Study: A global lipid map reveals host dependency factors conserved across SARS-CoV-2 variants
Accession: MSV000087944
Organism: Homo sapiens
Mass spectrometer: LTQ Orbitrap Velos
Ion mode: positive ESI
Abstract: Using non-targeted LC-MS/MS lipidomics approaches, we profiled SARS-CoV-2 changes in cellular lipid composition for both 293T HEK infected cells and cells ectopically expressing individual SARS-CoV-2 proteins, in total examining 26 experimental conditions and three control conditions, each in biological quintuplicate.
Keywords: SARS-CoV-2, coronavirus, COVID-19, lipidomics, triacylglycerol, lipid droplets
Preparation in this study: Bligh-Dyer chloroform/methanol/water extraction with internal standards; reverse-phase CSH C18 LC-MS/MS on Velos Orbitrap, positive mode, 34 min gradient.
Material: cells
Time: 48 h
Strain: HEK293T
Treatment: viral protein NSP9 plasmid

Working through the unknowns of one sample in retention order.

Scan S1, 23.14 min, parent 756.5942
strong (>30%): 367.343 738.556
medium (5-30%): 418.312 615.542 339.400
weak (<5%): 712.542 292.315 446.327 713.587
Tentative composition C43H83NO7P+. A better scan would help confirm this.

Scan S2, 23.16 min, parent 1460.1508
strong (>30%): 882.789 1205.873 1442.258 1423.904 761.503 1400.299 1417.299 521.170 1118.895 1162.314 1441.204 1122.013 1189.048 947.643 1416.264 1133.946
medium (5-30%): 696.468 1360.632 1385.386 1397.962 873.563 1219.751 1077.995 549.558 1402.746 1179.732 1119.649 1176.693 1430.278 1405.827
Ion formula C82H161N2O14P2+; adduct and structure open. This ion alone may not settle the call.

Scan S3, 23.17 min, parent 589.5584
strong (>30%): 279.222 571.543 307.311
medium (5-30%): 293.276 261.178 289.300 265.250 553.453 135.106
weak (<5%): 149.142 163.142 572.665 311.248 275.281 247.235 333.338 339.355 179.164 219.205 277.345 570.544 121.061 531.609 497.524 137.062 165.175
Tentative composition C39H73O3+. A better scan would help confirm this. Some main peaks are unassigned, so the spectrum may be mixed.

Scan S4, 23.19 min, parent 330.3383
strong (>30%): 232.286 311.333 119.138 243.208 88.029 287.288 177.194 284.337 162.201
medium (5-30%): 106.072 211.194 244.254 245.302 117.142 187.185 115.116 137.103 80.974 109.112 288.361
Tentative composition C20H44NO2+. Some main peaks are unassigned, so the spectrum may be mixed.

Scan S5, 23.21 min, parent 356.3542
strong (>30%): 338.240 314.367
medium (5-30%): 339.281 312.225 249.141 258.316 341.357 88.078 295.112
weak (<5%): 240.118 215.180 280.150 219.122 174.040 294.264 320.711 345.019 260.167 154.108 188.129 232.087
Ion formula C22H46NO2+; adduct and structure open. Some main peaks are unassigned, so the spectrum may be mixed.

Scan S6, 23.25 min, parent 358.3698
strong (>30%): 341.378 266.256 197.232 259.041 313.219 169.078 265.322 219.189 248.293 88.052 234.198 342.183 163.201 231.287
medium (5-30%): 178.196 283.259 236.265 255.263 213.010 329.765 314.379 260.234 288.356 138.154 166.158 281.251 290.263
Tentative composition C22H48NO2+.

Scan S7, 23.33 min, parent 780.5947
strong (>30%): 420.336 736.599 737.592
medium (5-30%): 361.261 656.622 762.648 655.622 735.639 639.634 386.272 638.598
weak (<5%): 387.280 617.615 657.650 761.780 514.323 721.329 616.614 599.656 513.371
Tentative composition C45H83NO7P+. A better scan would help confirm this.

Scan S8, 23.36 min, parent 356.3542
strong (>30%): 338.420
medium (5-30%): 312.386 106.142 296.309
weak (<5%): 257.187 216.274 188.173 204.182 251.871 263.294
Tentative composition C22H46NO2+. Some main peaks are unassigned, so the spectrum may be mixed.

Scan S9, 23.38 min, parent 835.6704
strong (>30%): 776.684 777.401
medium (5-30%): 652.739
Tentative composition C47H93N2NaO6P+. A better scan would help confirm this.

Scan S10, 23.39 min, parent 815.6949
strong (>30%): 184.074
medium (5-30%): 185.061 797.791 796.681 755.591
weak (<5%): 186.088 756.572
Probably SM 42:2;O2, C47H93N2O6P, as [M+H]+. What was isolated is the M+2 isotope of that ion. Estimated probability 0.80.

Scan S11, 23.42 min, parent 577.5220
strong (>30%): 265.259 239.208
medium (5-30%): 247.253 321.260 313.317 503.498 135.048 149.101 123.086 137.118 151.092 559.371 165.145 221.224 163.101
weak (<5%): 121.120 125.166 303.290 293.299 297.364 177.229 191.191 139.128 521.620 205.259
Tentative composition C37H69O4+. A better scan would help confirm this. Some main peaks are unassigned, so the spectrum may be mixed.

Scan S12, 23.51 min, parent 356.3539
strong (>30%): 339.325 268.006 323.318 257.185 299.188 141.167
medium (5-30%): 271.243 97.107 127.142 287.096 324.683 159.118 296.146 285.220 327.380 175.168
Ion formula C22H46NO2+; adduct and structure open.

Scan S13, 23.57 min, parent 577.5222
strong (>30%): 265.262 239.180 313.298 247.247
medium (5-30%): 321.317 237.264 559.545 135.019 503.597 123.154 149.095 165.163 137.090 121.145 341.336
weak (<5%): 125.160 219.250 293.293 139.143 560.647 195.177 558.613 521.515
Ion formula C37H69O4+; adduct and structure open. A better scan would help confirm this. Some main peaks are unassigned, so the spectrum may be mixed.

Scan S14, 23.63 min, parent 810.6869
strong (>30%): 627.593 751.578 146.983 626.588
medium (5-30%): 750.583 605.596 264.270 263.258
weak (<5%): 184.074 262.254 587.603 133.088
Tentative composition C48H92NO8+.

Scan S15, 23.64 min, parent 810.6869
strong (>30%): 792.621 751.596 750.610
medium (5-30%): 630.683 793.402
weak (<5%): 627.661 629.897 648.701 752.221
Tentative composition C48H92NO8+. A better scan would help confirm this. Some main peaks are unassigned, so the spectrum may be mixed.

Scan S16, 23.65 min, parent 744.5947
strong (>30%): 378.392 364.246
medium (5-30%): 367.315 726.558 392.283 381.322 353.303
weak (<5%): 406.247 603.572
Tentative composition C42H83NO7P+.
